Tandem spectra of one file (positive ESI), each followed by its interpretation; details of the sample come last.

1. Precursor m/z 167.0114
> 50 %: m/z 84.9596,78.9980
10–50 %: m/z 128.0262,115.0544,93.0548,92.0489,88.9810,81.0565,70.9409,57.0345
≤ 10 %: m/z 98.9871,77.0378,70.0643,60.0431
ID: Small ions: 92.0489 C6H6N+. RT = 13.2 min

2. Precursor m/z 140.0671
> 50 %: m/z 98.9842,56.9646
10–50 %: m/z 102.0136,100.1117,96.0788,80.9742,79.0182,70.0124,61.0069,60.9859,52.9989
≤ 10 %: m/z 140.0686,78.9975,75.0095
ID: Best ion formula, uncertain: C5H11NNaO2+. This spectrum alone may not be enough to confirm it. Some main peaks are unassigned, so the spectrum may be mixed. RT = 13.3 min

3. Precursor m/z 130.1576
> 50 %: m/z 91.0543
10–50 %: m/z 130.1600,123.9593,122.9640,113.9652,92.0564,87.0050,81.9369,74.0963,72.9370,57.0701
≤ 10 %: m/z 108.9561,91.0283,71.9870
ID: Best ion formula, uncertain: C8H20N+. Some main peaks are unassigned, so the spectrum may be mixed. RT = 13.0 min

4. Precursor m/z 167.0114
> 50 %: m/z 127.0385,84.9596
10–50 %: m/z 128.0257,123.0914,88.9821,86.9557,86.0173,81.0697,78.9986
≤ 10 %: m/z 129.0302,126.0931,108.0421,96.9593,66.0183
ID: Not annotated. RT = 13.1 min

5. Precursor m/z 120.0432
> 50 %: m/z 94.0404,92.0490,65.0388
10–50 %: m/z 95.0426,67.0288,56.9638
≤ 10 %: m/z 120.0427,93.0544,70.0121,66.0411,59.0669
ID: Tentatively 2-Aminobenzoic acid, Nc1ccccc1C(=O)O (C7H7NO2, [M+H-H2O]+). Another ion of the same compound would help confirm this. Estimated probability 0.59. RT = 13.2 min.
Assigned peaks: m/z 94.0404 C6H6O+• | m/z 92.0490 C6H6N+ loss of CO | m/z 65.0388 C5H5+ loss of C2HNO

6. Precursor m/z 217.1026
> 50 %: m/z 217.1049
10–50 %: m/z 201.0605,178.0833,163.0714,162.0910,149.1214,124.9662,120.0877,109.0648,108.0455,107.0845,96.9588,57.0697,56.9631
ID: Small ions: 57.0697 C4H9+. RT = 13.1 min

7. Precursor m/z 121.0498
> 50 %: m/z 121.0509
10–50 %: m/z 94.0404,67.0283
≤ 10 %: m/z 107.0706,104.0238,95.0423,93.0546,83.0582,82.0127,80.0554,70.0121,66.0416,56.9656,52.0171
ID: Tentatively Purine, c1ncc2nc[nH]c2n1 (C5H4N4, [M+H]+). A better scan would help confirm this. Estimated probability 0.67. RT = 13.2 min.
Assigned peaks: m/z 121.0509 C5H5N4+ precursor | m/z 94.0404 C4H4N3+ loss of HCN | m/z 67.0283 C3H3N2+ loss of C2H2N2
Possible structures for C5H4N4 [M+H]+ (probability): Purine, c1ncc2nc[nH]c2n1, p=0.67 | 2-(1H-azirin-2-yl)-1,3,5-triazine, C1=C(c2ncncn2)N1, p=0.05 | 1H-pyrrolo[2,3-d]imidazol-5-imine, N=C1C=c2[nH]cnc2=N1, p=0.05 | 2,4,7,8-tetrazabicyclo[4.2.1]nona-1(8),2,4,6(9)-tetraene, C1=NC=Nc2cc1[nH]n2, p=0.03 | other, p=0.20

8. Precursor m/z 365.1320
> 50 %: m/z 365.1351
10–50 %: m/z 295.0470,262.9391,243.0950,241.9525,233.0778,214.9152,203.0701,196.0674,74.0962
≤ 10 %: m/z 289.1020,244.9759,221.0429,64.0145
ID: Small ions: 74.0962 C4H12N+. RT = 13.1 min

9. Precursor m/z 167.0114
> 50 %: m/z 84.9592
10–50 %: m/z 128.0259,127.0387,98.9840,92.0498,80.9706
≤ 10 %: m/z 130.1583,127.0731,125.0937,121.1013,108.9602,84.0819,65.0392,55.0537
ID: Small ions: 55.0537 C4H7+. RT = 13.2 min

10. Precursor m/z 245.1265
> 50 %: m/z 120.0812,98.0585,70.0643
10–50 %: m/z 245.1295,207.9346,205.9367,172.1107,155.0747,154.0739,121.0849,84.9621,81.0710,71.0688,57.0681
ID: Tentatively cyclo(L-Phe-D-Pro), O=C1NC(Cc2ccccc2)C(=O)N2CCCC12 or a related isomer (C14H16N2O2, [M+H]+). RT = 13.1 min

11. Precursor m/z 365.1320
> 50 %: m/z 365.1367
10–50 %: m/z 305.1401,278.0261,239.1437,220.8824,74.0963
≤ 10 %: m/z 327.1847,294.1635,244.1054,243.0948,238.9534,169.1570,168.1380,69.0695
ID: Small ions: 74.0963 C4H12N+, 69.0695 C5H9+. RT = 13.1 min

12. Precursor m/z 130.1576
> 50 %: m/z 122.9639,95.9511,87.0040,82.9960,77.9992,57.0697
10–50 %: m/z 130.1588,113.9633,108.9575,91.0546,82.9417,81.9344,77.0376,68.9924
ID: Best ion formula, uncertain: C8H20N+. Some main peaks are unassigned, so the spectrum may be mixed. RT = 13.3 min

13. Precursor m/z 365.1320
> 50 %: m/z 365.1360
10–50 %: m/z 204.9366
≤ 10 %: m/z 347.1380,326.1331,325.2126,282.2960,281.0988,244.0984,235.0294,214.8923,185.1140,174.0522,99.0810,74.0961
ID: Small ions: 99.0810 C6H11O+, 74.0961 C4H12N+. RT = 13.0 min

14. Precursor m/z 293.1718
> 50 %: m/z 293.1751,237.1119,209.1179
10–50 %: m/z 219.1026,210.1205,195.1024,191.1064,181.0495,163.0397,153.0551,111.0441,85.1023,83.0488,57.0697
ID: The ion is C17H25O4+. A better scan would help confirm this. Estimated probability 0.93. RT = 13.0 min.
Assigned peaks: m/z 293.1751 C17H25O4+ precursor | m/z 237.1119 C13H17O4+ loss of C4H8 | m/z 209.1179 C12H17O3+ loss of C5H8O | m/z 195.1024 C11H15O3+ loss of C6H10O | m/z 191.1064 C12H15O2+ loss of C5H10O2 | m/z 181.0495 C9H9O4+ loss of C8H16 | m/z 163.0397 C9H7O3+ loss of C8H18O | m/z 153.0551 C8H9O3+ loss of C9H16O | m/z 111.0441 C6H7O2+ loss of C11H18O2 | m/z 83.0488 C5H7O+ | m/z 57.0697 C4H9+

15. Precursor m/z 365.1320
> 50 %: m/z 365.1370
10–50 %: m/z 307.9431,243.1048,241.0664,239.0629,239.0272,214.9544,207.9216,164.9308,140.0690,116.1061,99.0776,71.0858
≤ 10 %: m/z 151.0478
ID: Small ions: 71.0858 C5H11+. RT = 13.2 min

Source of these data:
Species: Streptomyces sp.
Preparation in this study: Extracts of broth and mycelium from cultures in medium A and GYM, some with XAD resin; Agilent 6550 Q-TOF LC-MS; data converted to mzXML.
Sample metadata: medium: GYM; material: culture broth; strain: CBMAI 2043
Data set: Endophytic Streptomyces sp. CBMAI 2043
